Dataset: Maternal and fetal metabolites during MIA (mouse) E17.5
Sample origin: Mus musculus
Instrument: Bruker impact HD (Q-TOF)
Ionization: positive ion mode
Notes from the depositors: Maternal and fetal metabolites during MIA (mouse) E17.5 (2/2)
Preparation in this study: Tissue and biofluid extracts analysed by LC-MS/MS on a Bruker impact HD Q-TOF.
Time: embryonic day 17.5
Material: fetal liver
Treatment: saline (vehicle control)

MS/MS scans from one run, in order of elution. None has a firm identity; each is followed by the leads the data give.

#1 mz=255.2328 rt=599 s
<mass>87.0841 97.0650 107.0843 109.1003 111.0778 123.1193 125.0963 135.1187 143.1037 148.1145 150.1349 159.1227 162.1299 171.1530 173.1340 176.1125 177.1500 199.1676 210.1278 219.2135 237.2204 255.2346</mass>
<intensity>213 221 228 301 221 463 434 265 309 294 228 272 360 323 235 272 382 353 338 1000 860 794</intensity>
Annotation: The ion is C16H31O2+.

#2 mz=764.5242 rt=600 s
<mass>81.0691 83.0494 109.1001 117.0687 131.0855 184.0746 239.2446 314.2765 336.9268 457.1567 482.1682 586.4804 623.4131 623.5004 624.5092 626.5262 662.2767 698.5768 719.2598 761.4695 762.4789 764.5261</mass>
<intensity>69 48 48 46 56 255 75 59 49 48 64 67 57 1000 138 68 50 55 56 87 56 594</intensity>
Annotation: The ion is C43H75NO8P+.

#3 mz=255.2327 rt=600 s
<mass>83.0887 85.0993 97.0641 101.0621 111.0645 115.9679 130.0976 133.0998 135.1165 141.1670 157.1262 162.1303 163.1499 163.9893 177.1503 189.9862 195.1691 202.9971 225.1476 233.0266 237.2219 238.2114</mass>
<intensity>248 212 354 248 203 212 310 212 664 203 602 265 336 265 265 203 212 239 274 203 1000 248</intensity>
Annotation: Probably FA 16:1, C16H30O2, as [M+H]+.

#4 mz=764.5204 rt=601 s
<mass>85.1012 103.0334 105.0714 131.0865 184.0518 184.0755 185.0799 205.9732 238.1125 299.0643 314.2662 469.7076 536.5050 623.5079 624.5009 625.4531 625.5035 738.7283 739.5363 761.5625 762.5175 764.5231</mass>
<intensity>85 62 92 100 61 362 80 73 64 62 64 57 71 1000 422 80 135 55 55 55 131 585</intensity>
<ann>"C6H13+" "" "" "C10H11+" "" "C12H10NO+" "" "" "" "" "" "" "C34H66NO3+" "C41H67O4+" "" "" "" "" "" "" "" "C43H75NO8P+ precursor"</ann>
Annotation: Ion formula probably C43H75NO8P+.

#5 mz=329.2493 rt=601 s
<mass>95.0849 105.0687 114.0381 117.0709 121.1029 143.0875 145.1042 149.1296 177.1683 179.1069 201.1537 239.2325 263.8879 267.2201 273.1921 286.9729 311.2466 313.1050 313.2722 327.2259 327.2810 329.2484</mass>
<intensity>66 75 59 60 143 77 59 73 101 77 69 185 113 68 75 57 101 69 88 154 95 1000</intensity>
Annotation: Ion formula probably C22H33O2+. A better scan would help confirm this.

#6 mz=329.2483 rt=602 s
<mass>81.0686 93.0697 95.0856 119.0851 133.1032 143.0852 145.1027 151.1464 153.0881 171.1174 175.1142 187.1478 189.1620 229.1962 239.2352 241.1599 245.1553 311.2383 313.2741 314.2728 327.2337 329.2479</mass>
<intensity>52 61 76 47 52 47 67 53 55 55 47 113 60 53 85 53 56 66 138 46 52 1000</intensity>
<ann>"C6H9+" "C7H9+" "C7H11+" "C9H11+" "" "C11H11+" "" "" "" "C13H15+" "" "C14H19+" "" "C17H25+" "" "C17H21O+ loss of C5H12O" "C16H21O2+ loss of C6H12" "C22H31O+ loss of H2O" "" "" "" "C22H33O2+ precursor"</ann>
Annotation: The ion is C22H33O2+.

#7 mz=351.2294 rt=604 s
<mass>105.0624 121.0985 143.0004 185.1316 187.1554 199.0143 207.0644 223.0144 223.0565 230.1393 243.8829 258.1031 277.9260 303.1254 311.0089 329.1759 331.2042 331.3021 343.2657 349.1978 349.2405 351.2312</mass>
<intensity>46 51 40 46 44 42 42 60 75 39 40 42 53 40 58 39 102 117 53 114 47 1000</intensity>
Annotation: The ion is C22H32NaO2+. Another ion of the same compound would help confirm this.

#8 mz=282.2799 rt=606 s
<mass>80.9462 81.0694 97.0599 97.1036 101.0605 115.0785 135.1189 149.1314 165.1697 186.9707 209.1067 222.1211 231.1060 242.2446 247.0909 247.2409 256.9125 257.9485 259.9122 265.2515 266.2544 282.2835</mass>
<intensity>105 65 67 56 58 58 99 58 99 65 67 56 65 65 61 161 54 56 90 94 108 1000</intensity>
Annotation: Formula: undetermined. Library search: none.

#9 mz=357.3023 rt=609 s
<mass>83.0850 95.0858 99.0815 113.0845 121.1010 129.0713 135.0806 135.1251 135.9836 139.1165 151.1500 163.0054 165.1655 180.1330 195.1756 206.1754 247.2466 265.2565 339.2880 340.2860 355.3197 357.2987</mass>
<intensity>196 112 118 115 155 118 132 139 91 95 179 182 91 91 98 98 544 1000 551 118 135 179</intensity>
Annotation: Ion formula probably C21H41O4+. Some main peaks are unassigned, so the spectrum may be mixed.

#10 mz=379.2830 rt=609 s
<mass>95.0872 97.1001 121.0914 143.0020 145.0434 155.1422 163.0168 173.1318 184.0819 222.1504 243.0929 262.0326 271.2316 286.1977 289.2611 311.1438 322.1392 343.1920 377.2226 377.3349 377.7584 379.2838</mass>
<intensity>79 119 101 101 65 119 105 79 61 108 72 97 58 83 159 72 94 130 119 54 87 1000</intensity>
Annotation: Ion formula probably C21H40NaO4+. Another ion of the same compound would help confirm this.

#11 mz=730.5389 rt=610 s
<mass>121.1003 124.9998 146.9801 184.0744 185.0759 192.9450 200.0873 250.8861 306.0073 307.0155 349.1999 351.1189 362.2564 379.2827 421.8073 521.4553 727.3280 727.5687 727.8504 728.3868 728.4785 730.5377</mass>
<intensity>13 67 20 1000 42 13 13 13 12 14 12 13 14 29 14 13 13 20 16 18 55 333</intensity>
<ann>"" "C2H6O4P+" "" "" "" "" "" "" "" "" "" "" "" "" "" "" "" "" "" "" "" "C40H77NO8P+ precursor"</ann>
Annotation: Likely formula C40H76NO8P ([M+H]+, ion C40H77NO8P+).

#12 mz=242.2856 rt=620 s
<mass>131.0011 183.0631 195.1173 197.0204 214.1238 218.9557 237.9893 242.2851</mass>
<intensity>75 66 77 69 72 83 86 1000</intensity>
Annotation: Ion formula probably C16H36N+. A better scan would help confirm this.

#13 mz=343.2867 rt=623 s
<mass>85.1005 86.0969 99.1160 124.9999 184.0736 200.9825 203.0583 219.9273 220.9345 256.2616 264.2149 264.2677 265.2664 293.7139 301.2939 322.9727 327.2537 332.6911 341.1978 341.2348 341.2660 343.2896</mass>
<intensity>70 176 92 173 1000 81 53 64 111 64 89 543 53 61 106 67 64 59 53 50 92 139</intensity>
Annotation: Fragments with one fitting formula: 99.1160 C7H15+, 86.0969 C5H12N+, 85.1005 C6H13+. Formula: undetermined. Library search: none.

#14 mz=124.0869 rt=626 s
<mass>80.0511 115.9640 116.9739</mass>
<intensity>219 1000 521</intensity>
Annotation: The ion is C6H10N3+. A better scan would help confirm this.

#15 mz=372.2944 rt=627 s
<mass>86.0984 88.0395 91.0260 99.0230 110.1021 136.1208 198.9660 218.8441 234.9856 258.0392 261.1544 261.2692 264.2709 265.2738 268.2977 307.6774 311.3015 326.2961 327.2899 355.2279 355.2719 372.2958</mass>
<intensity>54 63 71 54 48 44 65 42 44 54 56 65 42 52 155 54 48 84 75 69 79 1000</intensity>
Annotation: Ion formula probably C21H42NO2S+. A better scan would help confirm this.

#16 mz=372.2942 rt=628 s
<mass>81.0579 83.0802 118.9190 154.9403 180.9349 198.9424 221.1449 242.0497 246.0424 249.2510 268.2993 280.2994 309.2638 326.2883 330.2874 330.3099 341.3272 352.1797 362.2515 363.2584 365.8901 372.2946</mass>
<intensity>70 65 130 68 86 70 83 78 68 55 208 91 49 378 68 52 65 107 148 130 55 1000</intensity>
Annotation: Ion formula probably C21H42NO2S+. A better scan would help confirm this.

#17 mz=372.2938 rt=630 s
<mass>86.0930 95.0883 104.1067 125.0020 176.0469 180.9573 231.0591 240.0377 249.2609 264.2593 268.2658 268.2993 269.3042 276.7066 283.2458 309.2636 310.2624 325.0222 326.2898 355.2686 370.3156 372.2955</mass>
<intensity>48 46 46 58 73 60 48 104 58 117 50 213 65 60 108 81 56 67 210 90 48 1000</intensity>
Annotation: Ion formula probably C21H42NO2S+.

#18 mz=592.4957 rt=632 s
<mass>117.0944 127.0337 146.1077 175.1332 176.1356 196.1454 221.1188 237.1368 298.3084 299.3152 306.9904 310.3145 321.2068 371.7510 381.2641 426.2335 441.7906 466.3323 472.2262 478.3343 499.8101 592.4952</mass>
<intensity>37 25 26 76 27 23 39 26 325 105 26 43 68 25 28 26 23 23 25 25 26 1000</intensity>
<ann>"" "" "" "C9H19O3+" "" "" "C13H17O3+" "" "C19H40NO+" "" "" "" "C19H29O4+" "" "C22H37O5+" "" "" "" "" "" "" "C36H66NO5+ precursor"</ann>
Annotation: Ion formula probably C36H66NO5+. A better scan would help confirm this.

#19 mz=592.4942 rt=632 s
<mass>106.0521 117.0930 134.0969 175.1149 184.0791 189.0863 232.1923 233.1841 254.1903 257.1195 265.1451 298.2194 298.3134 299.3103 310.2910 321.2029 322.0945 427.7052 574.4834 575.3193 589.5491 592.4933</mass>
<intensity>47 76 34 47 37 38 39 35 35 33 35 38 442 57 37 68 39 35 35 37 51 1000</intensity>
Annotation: Ion formula probably C36H66NO5+.

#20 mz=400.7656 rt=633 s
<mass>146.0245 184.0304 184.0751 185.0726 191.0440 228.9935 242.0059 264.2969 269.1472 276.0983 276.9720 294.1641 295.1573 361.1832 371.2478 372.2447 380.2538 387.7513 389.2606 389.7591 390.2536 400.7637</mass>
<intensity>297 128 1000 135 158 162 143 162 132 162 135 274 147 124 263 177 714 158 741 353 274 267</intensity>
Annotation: Formula: undetermined. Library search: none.

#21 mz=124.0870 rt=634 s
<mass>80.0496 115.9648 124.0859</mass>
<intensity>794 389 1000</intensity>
<ann>"C5H6N+ loss of CH4N2" "" "C6H10N3+ precursor"</ann>
Annotation: Likely formula C6H9N3 ([M+H]+, ion C6H10N3+).
Possible structures for C6H9N3 [M+H]+ (probability): 0.14 benzene-1,3,5-triamine, Nc1cc(N)cc(N)c1; 0.06 benzene-1,2,4-triamine, Nc1ccc(N)c(N)c1; 0.04 benzene-1,2,3-triamine, Nc1cccc(N)c1N; 0.76 none of these

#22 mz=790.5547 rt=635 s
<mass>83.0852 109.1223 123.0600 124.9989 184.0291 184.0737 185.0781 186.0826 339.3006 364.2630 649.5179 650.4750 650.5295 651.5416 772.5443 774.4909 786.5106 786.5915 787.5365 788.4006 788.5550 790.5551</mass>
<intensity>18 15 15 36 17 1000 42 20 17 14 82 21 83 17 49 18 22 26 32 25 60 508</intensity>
<ann>"" "" "" "" "" "C5H15NO4P+" "" "" "" "" "C36H74O7P+" "" "C39H73NO4P+" "" "C42H79NO9P+ loss of H2O" "" "" "" "" "" "" "C42H81NO10P+ precursor"</ann>
Annotation: Likely formula C42H80NO10P ([M+H]+, ion C42H81NO10P+). Likely class: Glycerophospholipids.
